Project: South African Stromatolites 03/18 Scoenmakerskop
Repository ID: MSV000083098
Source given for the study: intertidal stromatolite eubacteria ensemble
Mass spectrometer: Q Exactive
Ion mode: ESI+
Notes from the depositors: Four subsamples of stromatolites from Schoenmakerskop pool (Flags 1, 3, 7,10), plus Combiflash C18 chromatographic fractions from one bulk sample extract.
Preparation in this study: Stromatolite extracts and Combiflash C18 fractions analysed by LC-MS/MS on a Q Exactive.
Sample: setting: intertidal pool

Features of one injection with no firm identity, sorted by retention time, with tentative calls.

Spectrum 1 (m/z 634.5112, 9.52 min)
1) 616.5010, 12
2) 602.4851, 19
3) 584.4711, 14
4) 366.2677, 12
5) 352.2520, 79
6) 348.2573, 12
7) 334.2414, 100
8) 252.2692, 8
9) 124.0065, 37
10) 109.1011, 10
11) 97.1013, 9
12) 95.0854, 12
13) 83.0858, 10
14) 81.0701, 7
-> C35H72NO6S+; most likely C35H71NO6S as [M+H]+. No structure assigned. Class: Fatty Acyls.
Structure candidates for C35H71NO6S [M+H]+, most likely first: 0.20 CCCCCCCCCCCCCCCCC(O)C(=O)NC(CS(=O)(=O)O)C(O)CCCCCCCCCCCCCC | 0.80 none of these
Assigned peaks: 584.4711: C34H66NO4S+ (loss of CH6O2) | 366.2677: C18H40NO4S+ | 352.2520: C17H38NO4S+ | 348.2573: C18H38NO3S+ | 334.2414: C17H36NO3S+ | 252.2692: C17H34N+ | 124.0065: C2H6NO3S+ | 109.1011: C8H13+ | 97.1013: C7H13+ | 95.0854: C7H11+ | 83.0858: C6H11+ | 81.0701: C6H9+

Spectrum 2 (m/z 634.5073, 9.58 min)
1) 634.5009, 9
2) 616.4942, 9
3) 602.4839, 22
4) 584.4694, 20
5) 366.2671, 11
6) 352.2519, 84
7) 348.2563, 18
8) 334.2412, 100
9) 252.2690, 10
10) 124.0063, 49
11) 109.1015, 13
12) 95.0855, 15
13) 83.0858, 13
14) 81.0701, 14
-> C35H72NO6S+; most likely C35H71NO6S as [M+H]+. No structure assigned. Class: Fatty Acyls.
Structure candidates for C35H71NO6S [M+H]+, most likely first: 0.20 CCCCCCCCCCCCCCCCC(O)C(=O)NC(CS(=O)(=O)O)C(O)CCCCCCCCCCCCCC | 0.80 none of these
Assigned peaks: 634.5009: C35H72NO6S+ precursor | 602.4839: C34H68NO5S+ (loss of CH4O) | 584.4694: C34H66NO4S+ (loss of CH6O2) | 366.2671: C18H40NO4S+ | 352.2519: C17H38NO4S+ | 348.2563: C18H38NO3S+ | 334.2412: C17H36NO3S+ | 252.2690: C17H34N+ | 124.0063: C2H6NO3S+ | 109.1015: C8H13+ | 95.0855: C7H11+ | 83.0858: C6H11+ | 81.0701: C6H9+

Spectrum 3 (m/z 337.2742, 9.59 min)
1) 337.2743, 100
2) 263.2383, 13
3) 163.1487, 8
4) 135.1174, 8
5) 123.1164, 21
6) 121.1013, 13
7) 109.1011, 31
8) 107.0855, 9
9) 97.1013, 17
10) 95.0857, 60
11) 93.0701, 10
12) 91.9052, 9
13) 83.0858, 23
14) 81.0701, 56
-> C21H37O3+; most likely C21H38O4 as [M+H-H2O]+. No structure assigned.
Assigned peaks: 337.2743: C21H37O3+ precursor | 163.1487: C12H19+ | 135.1174: C10H15+ | 109.1011: C8H13+ | 107.0855: C8H11+ | 97.1013: C7H13+ | 95.0857: C7H11+ | 93.0701: C7H9+ | 83.0858: C6H11+ | 81.0701: C6H9+

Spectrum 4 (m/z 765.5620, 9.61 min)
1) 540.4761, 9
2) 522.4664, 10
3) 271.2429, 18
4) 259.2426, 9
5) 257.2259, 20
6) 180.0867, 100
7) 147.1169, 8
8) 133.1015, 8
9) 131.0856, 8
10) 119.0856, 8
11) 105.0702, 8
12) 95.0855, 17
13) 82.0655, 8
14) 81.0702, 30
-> Fragments with one fitting formula: 147.1169 C11H15+, 133.1015 C10H13+, 131.0856 C10H11+, 119.0856 C9H11+, 105.0702 C8H9+, 95.0855 C7H11+, 82.0655 C5H8N+, 81.0702 C6H9+. No formula scored well. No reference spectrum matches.

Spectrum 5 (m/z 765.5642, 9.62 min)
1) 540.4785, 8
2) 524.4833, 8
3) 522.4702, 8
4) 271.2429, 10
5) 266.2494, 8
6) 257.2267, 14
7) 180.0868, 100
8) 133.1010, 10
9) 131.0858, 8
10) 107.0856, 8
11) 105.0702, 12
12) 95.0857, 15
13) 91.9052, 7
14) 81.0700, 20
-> Fragments with one fitting formula: 133.1010 C10H13+, 131.0858 C10H11+, 107.0856 C8H11+, 105.0702 C8H9+, 95.0857 C7H11+, 81.0700 C6H9+. No formula scored well. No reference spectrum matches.

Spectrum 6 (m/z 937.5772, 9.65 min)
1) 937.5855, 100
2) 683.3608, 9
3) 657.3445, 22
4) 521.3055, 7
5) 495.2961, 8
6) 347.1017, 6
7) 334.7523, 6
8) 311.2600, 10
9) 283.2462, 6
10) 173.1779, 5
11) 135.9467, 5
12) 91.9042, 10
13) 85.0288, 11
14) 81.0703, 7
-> Fragments with one fitting formula: 85.0288 C4H5O2+, 81.0703 C6H9+. No formula scored well. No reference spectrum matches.

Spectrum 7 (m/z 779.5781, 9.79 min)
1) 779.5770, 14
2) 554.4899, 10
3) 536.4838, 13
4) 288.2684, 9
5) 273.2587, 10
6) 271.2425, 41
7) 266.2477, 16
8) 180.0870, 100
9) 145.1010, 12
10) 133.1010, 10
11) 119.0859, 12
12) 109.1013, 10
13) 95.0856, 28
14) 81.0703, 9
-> Fragments with one fitting formula: 145.1010 C11H13+, 133.1010 C10H13+, 119.0859 C9H11+, 109.1013 C8H13+, 95.0856 C7H11+, 81.0703 C6H9+. No formula scored well. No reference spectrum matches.

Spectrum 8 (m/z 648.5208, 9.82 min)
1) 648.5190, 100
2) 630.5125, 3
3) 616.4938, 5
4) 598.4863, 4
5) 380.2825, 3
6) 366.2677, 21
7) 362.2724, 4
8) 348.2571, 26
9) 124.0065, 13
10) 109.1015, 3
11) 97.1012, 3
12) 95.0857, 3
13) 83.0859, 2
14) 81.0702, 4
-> Precursor loses CH4O to 616.4938. Fragments with one fitting formula: 109.1015 C8H13+, 97.1012 C7H13+, 95.0857 C7H11+, 83.0859 C6H11+, 81.0702 C6H9+. No formula scored well. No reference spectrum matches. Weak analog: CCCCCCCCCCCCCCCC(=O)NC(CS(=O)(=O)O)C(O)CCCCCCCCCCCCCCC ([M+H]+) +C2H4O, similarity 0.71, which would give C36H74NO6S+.

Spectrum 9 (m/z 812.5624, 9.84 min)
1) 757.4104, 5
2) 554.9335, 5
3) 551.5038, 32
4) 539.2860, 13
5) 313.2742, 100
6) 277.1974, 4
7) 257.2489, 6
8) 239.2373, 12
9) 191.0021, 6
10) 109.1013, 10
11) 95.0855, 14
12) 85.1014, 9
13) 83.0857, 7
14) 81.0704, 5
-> Fragments with one fitting formula: 109.1013 C8H13+, 95.0855 C7H11+, 85.1014 C6H13+, 83.0857 C6H11+, 81.0704 C6H9+. No formula scored well. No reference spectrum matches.

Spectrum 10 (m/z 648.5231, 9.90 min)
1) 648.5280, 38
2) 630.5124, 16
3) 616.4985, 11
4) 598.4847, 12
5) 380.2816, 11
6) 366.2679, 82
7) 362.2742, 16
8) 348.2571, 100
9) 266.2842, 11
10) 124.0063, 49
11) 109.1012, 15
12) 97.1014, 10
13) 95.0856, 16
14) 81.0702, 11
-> [M+H]+ of C36H73NO6S; a weak lead is CCCCCCCCCCCCCCCCC(O)C(=O)NC(CS(=O)(=O)O)C(O)CCCCCCCCCCCCCCC or something close to it. Class: Fatty Acyls.
Structure candidates for C36H73NO6S [M+H]+, most likely first: 0.39 CCCCCCCCCCCCCCCCC(O)C(=O)NC(CS(=O)(=O)O)C(O)CCCCCCCCCCCCCCC | 0.61 none of these
Assigned peaks: 648.5280: C36H74NO6S+ precursor | 630.5124: C36H72NO5S+ (loss of H2O) | 616.4985: C35H70NO5S+ (loss of CH4O) | 598.4847: C35H68NO4S+ (loss of CH6O2) | 366.2679: C18H40NO4S+ | 348.2571: C18H38NO3S+ | 266.2842: C18H36N+ | 124.0063: C2H6NO3S+ | 109.1012: C8H13+ | 97.1014: C7H13+ | 95.0856: C7H11+ | 81.0702: C6H9+

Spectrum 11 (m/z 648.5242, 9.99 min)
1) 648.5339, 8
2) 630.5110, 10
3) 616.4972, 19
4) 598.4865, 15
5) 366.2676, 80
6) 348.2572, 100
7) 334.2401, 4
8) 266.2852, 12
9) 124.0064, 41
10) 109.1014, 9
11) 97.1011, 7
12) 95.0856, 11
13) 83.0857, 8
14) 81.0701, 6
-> [M+H]+ of C36H73NO6S; a weak lead is CCCCCCCCCCCCCCCCC(O)C(=O)NC(CS(=O)(=O)O)C(O)CCCCCCCCCCCCCCC or something close to it. Class: Fatty Acyls.
Structure candidates for C36H73NO6S [M+H]+, most likely first: 0.39 CCCCCCCCCCCCCCCCC(O)C(=O)NC(CS(=O)(=O)O)C(O)CCCCCCCCCCCCCCC | 0.61 none of these
Assigned peaks: 630.5110: C36H72NO5S+ (loss of H2O) | 616.4972: C35H70NO5S+ (loss of CH4O) | 598.4865: C35H68NO4S+ (loss of CH6O2) | 366.2676: C18H40NO4S+ | 348.2572: C18H38NO3S+ | 334.2401: C17H36NO3S+ | 266.2852: C18H36N+ | 124.0064: C2H6NO3S+ | 109.1014: C8H13+ | 97.1011: C7H13+ | 95.0856: C7H11+ | 83.0857: C6H11+ | 81.0701: C6H9+

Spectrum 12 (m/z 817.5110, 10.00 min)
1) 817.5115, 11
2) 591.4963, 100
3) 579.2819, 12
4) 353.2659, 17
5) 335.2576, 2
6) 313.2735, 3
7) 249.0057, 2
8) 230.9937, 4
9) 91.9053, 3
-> Tentatively the lipid SQDG 32:0 (C41H78O12S, [M+Na]+).
Assigned peaks: 817.5115: C41H78NaO12S+ precursor | 353.2659: C19H38NaO4+ | 230.9937: C6H8NaO6S+

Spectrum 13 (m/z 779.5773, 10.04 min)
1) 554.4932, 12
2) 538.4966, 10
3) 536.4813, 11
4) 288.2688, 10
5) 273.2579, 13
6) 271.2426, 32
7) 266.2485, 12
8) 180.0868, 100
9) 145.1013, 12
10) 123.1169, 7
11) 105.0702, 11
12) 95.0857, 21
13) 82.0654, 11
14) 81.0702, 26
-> Fragments with one fitting formula: 145.1013 C11H13+, 105.0702 C8H9+, 95.0857 C7H11+, 82.0654 C5H8N+, 81.0702 C6H9+. No formula scored well. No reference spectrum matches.

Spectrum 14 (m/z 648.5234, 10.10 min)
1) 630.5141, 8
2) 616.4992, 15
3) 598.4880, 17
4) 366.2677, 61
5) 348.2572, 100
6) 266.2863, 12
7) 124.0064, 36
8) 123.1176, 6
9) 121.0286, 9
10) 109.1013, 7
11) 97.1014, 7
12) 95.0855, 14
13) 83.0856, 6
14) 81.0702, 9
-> [M+H]+ of C36H73NO6S; a weak lead is CCCCCCCCCCCCCCCCC(O)C(=O)NC(CS(=O)(=O)O)C(O)CCCCCCCCCCCCCCC or something close to it.
Structure candidates for C36H73NO6S [M+H]+, most likely first: 0.39 CCCCCCCCCCCCCCCCC(O)C(=O)NC(CS(=O)(=O)O)C(O)CCCCCCCCCCCCCCC | 0.61 none of these
Assigned peaks: 630.5141: C36H72NO5S+ (loss of H2O) | 616.4992: C35H70NO5S+ (loss of CH4O) | 598.4880: C35H68NO4S+ (loss of CH6O2) | 366.2677: C18H40NO4S+ | 348.2572: C18H38NO3S+ | 124.0064: C2H6NO3S+ | 121.0286: C7H5O2+ | 109.1013: C8H13+ | 97.1014: C7H13+ | 95.0855: C7H11+ | 83.0856: C6H11+ | 81.0702: C6H9+

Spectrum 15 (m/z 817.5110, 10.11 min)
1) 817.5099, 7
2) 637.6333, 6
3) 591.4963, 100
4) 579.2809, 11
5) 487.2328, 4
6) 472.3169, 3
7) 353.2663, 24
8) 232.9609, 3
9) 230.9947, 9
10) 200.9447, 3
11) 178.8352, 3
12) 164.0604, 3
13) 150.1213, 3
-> Tentatively the lipid SQDG 32:0 (C41H78O12S, [M+Na]+).
Assigned peaks: 817.5099: C41H78NaO12S+ precursor | 579.2809: C25H48NaO11S+ | 353.2663: C19H38NaO4+

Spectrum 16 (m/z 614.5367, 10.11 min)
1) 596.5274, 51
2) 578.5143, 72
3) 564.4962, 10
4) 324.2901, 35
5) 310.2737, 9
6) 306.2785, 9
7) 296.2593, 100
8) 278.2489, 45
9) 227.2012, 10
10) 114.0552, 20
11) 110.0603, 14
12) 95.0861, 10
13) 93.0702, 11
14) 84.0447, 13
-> Tentatively the lipid Cer 36:1;O5 (C36H71NO6, [M+H]+).
Assigned peaks: 596.5274: C36H70NO5+ (loss of H2O) | 578.5143: C36H68NO4+ (loss of 2 H2O) | 324.2901: C20H38NO2+ | 310.2737: C19H36NO2+ | 306.2785: C20H36NO+ | 296.2593: C18H34NO2+ | 278.2489: C18H32NO+ | 227.2012: C14H27O2+ | 114.0552: C5H8NO2+ | 110.0603: C6H8NO+ | 95.0861: C7H11+ | 93.0702: C7H9+ | 84.0447: C4H6NO+

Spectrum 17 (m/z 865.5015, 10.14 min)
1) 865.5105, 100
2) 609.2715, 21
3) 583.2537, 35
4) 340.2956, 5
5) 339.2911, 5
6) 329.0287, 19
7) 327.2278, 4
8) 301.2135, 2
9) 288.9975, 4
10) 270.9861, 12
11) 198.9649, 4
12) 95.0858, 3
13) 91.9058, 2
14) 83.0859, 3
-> Fragments with one fitting formula: 95.0858 C7H11+, 83.0859 C6H11+. No formula scored well. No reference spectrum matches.

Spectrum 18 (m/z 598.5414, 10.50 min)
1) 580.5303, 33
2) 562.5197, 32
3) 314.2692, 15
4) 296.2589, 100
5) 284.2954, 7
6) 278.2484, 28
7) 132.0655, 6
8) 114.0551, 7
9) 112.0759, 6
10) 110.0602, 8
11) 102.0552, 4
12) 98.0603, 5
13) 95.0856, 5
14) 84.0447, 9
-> Tentatively the lipid Cer 36:1;O4 (C36H71NO5, [M+H]+).
Assigned peaks: 580.5303: C36H70NO4+ (loss of H2O) | 562.5197: C36H68NO3+ (loss of 2 H2O) | 314.2692: C18H36NO3+ | 296.2589: C18H34NO2+ | 284.2954: C18H38NO+ | 278.2484: C18H32NO+ | 132.0655: C5H10NO3+ | 114.0551: C5H8NO2+ | 112.0759: C6H10NO+ | 110.0602: C6H8NO+ | 102.0552: C4H8NO2+ | 98.0603: C5H8NO+ | 95.0856: C7H11+ | 84.0447: C4H6NO+

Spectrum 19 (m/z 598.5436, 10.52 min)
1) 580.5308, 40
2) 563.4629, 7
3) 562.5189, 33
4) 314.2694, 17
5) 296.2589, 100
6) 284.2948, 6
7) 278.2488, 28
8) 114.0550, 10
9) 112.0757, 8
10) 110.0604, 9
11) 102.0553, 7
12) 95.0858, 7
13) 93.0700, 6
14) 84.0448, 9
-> Tentatively the lipid Cer 36:1;O4 (C36H71NO5, [M+H]+).
Assigned peaks: 580.5308: C36H70NO4+ (loss of H2O) | 562.5189: C36H68NO3+ (loss of 2 H2O) | 314.2694: C18H36NO3+ | 296.2589: C18H34NO2+ | 284.2948: C18H38NO+ | 278.2488: C18H32NO+ | 114.0550: C5H8NO2+ | 112.0757: C6H10NO+ | 110.0604: C6H8NO+ | 102.0553: C4H8NO2+ | 95.0858: C7H11+ | 93.0700: C7H9+ | 84.0448: C4H6NO+

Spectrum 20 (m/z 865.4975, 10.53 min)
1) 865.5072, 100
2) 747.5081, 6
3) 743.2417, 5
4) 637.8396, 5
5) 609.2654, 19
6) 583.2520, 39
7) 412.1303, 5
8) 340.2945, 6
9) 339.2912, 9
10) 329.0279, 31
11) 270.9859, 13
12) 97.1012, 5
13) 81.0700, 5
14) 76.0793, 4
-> Fragments with one fitting formula: 97.1012 C7H13+, 81.0700 C6H9+. No formula scored well. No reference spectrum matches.

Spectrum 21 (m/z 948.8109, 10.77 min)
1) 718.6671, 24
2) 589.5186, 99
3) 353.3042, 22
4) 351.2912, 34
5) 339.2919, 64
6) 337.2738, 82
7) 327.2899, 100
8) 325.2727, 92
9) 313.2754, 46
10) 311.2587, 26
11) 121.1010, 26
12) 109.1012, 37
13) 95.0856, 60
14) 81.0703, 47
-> Fragments with one fitting formula: 109.1012 C8H13+, 95.0856 C7H11+, 81.0703 C6H9+. No formula scored well. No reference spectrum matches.

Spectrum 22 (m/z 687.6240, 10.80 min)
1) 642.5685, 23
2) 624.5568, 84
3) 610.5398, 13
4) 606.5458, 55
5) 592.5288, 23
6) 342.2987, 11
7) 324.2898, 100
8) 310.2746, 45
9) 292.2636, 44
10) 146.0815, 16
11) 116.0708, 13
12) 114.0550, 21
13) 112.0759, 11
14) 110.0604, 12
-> C40H83N2O6+; most likely C40H79NO6 as [M+NH4]+. No structure assigned.
Assigned peaks: 642.5685: C38H76NO6+ (loss of C2H7N) | 624.5568: C38H74NO5+ (loss of C2H9NO) | 610.5398: C37H72NO5+ (loss of C3H11NO) | 606.5458: C38H72NO4+ (loss of C2H11NO2) | 592.5288: C37H70NO4+ (loss of C3H13NO2) | 324.2898: C20H38NO2+ | 310.2746: C19H36NO2+ | 292.2636: C19H34NO+ | 146.0815: C6H12NO3+ | 116.0708: C5H10NO2+ | 114.0550: C5H8NO2+ | 112.0759: C6H10NO+ | 110.0604: C6H8NO+

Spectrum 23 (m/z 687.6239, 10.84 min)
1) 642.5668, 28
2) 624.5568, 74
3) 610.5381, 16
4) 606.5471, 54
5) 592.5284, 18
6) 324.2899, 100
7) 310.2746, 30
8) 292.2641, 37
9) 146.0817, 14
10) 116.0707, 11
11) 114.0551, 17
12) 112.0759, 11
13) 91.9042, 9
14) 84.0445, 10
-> C40H83N2O6+; most likely C40H79NO6 as [M+NH4]+. No structure assigned.
Assigned peaks: 642.5668: C38H76NO6+ (loss of C2H7N) | 624.5568: C38H74NO5+ (loss of C2H9NO) | 606.5471: C38H72NO4+ (loss of C2H11NO2) | 592.5284: C37H70NO4+ (loss of C3H13NO2) | 324.2899: C20H38NO2+ | 310.2746: C19H36NO2+ | 292.2641: C19H34NO+ | 146.0817: C6H12NO3+ | 116.0707: C5H10NO2+ | 114.0551: C5H8NO2+ | 112.0759: C6H10NO+ | 84.0445: C4H6NO+

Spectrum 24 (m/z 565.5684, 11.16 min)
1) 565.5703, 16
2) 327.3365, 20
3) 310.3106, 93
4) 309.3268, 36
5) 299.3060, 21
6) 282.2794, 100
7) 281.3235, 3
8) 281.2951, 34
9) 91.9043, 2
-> Likely N-[2-(hexadecanoylamino)ethyl]octadecanamide, CCCCCCCCCCCCCCCCCC(=O)NCCNC(=O)CCCCCCCCCCCCCCC or a close isomer (C36H72N2O2, [M+H]+). Class: Fatty Acyls.
Structure candidates for C36H72N2O2 [M+H]+, most likely first: 0.73 N-[2-(hexadecanoylamino)ethyl]octadecanamide, CCCCCCCCCCCCCCCCCC(=O)NCCNC(=O)CCCCCCCCCCCCCCC | 0.27 none of these
Assigned peaks: 565.5703: C36H73N2O2+ precursor | 327.3365: C20H43N2O+ | 310.3106: C20H40NO+ | 309.3268: C20H41N2+ | 299.3060: C18H39N2O+ | 282.2794: C18H36NO+ | 281.2951: C18H37N2+

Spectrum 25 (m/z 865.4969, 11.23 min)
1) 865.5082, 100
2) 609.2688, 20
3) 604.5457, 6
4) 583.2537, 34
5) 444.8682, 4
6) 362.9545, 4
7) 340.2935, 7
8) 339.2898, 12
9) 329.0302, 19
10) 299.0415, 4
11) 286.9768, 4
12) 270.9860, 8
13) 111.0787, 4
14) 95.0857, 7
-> Fragments with one fitting formula: 95.0857 C7H11+. No formula scored well. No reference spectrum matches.

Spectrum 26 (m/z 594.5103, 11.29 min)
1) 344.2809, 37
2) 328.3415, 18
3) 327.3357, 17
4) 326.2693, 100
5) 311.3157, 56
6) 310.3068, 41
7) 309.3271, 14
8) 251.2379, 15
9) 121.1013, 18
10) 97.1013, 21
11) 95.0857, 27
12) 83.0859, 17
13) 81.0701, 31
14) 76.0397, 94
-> C36H68NO5+; most likely C36H67NO5 as [M+H]+. No structure assigned. Class: Carboxylic acids and derivatives.
Structure candidates for C36H67NO5 [M+H]+, most likely first: 0.30 CCCCCCCC=CCCCCCCCC(=O)OC(CCCCCCCC)CCCCCCCC(=O)NCC(=O)O | 0.70 none of these
Assigned peaks: 344.2809: C19H38NO4+ | 326.2693: C19H36NO3+ | 251.2379: C17H31O+ | 97.1013: C7H13+ | 95.0857: C7H11+ | 83.0859: C6H11+ | 81.0701: C6H9+ | 76.0397: C2H6NO2+

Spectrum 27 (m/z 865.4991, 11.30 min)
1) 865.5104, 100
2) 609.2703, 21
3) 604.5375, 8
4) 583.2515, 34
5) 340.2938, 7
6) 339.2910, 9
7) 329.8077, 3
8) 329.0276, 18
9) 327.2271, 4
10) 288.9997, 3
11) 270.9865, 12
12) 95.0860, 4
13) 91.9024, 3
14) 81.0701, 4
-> Fragments with one fitting formula: 95.0860 C7H11+, 81.0701 C6H9+. No formula scored well. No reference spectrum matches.

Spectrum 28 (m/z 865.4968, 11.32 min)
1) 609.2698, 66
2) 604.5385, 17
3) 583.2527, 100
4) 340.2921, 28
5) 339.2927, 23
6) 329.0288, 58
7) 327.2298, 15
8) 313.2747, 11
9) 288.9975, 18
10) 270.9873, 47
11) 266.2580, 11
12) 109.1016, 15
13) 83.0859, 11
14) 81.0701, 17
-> Fragments with one fitting formula: 109.1016 C8H13+, 83.0859 C6H11+, 81.0701 C6H9+. No formula scored well. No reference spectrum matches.

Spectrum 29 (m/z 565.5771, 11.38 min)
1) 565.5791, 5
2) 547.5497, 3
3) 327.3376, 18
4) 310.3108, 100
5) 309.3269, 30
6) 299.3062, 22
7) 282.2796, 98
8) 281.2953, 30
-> Candidate ion formulas, none certain: C35H73N4O+ (90% of fragment height). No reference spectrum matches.
